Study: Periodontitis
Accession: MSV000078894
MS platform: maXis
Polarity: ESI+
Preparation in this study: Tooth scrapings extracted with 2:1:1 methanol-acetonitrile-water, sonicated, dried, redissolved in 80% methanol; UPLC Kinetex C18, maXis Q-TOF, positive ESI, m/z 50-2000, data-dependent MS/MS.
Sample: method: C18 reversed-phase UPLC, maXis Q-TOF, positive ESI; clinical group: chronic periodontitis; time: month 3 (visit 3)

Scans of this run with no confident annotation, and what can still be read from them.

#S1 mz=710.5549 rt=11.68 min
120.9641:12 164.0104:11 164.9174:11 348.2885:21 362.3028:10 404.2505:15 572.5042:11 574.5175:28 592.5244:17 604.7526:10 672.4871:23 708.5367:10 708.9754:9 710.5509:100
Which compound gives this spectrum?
Likely the lipid HexCer 33:0;O2 (C39H77NO8, [M+Na]+). This ion alone may not settle the call.

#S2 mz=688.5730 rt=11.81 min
242.2460:8[C15H32NO+] 284.2962:13[C18H38NO+] 308.2919:12[C20H38NO+] 326.3069:20[C20H40NO2+] 490.4936:5[C33H64NO+ (C6H14O7 lost)] 508.5109:10[C33H66NO2+ (C6H12O6 lost)] 526.5210:24[C33H68NO3+ (C6H10O5 lost)] 534.5193:10[C35H68NO2+ (C4H10O6 lost)] 550.5149:23[C35H68NO3+ (C4H10O5 lost)] 552.5345:100[C35H70NO3+ (C4H8O5 lost)] 685.4254:5 686.4357:7 686.4812:6 686.5703:5
Annotation?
Likely the lipid HexCer 33:0;O2 (C39H77NO8, [M+H]+).

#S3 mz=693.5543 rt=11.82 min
266.2835:4[C18H36N+] 284.2939:4 308.2945:20[C20H38NO+] 326.3063:24[C20H40NO2+] 327.3056:5[C24H39+] 340.3222:3 534.5261:10[C35H68NO2+ (C2H10NO5P lost)] 550.5180:4 552.5352:100[C35H70NO3+ (C2H8NO4P lost)] 553.5396:42 554.5423:8 691.4528:3 691.5434:4 693.5553:30[precursor]
Which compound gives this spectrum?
Likely the lipid PE-Cer 35:0;O3 (C37H77N2O7P, [M+H]+).

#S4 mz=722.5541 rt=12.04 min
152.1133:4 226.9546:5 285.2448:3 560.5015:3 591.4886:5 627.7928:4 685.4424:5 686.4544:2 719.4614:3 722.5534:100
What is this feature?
Ion formula C40H77NNaO8+; adduct and structure open. This ion alone may not settle the call.

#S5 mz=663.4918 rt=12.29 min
128.0334:5 226.9510:3 334.2355:9 403.2620:5[C21H36N2NaO4+] 417.2691:4 421.2675:23[C21H38N2NaO5+] 422.2666:8 435.2834:11[C22H40N2NaO5+] 532.4771:3 576.4591:24 577.4589:7 645.4786:8[C36H66N2NaO6+ (H2O lost)] 646.4829:3 663.4908:100[precursor]
What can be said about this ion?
Tentatively Topostin D (D640), CCCCCCCCCCCCCC(CC(=O)NCC(=O)NC(CO)C(=O)O)OC(=O)CCCCCCCCCCCC(C)C or a related isomer (C36H68N2O7, [M+Na]+).
Possible structures for C36H68N2O7 [M+Na]+ (probability): CC(C)CCCCCCCCCCCC(=O)OC(CCCCCCCCCCC(C)C)CC(=O)NCC(=O)NC(CO)C(=O)O: 30% | Topostin D (D640), CCCCCCCCCCCCCC(CC(=O)NCC(=O)NC(CO)C(=O)O)OC(=O)CCCCCCCCCCCC(C)C: 11% | NAGlySer 15:0/16:0, CCCCCCCCCCCCCCC(=O)OC(CCCCCCCC)CCCCCCC(=O)NCC(=O)NC(CO)C(=O)O: 4% | CC(C)CCCCCCCCCCCC(CC(=O)NCC(=O)NC(CO)C(=O)O)OC(=O)CCCCCCCCCCC(C)C (in silico): 3% | not listed: 52%

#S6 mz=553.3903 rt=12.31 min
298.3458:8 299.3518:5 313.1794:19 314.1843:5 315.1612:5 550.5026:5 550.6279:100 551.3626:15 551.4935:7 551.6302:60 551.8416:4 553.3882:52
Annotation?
Best ion formula, uncertain: C30H58NaO5S+. This scan alone may not settle the call. Much of the strong signal is not assigned to this ion.

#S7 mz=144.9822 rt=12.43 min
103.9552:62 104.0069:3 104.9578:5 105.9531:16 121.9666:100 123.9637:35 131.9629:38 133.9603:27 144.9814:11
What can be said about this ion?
Reads as inorganic or metal-containing ion.

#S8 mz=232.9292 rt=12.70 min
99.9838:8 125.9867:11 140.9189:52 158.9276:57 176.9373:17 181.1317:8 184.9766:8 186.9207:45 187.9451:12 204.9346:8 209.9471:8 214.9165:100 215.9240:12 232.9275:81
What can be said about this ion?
Reads as inorganic or metal-containing ion. This scan alone may not settle the call.

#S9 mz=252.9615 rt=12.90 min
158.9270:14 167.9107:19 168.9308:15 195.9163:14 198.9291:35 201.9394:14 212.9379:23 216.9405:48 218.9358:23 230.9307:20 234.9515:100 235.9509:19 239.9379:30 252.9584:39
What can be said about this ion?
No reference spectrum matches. Formula: undetermined. Neutral losses: H2O to 234.9515, 2 H2O to 216.9405, 3 H2O to 198.9291.

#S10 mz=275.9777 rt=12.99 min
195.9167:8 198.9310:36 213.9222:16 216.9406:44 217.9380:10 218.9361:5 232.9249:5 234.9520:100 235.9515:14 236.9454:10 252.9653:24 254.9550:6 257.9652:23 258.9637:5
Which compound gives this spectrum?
Reads as inorganic or metal-containing ion.

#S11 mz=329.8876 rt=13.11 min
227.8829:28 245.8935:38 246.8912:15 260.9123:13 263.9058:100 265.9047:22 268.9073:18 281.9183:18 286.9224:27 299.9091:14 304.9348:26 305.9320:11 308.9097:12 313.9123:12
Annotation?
Reads as inorganic or metal-containing ion. This scan alone may not settle the call.

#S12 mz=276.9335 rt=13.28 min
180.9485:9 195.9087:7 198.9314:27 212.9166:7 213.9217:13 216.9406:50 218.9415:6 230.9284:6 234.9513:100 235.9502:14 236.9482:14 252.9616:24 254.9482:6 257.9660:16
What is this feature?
Reads as inorganic or metal-containing ion.

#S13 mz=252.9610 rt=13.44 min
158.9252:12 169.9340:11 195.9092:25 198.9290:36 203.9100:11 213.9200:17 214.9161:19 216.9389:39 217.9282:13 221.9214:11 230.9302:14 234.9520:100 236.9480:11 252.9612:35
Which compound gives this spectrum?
Reads as inorganic or metal-containing ion. This scan alone may not settle the call.

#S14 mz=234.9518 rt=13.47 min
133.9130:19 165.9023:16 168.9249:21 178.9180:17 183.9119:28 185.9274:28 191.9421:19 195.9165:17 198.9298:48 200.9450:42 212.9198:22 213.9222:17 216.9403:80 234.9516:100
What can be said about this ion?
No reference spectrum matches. Formula: undetermined. Neutral losses: H2O to 216.9403, 2 H2O to 198.9298.
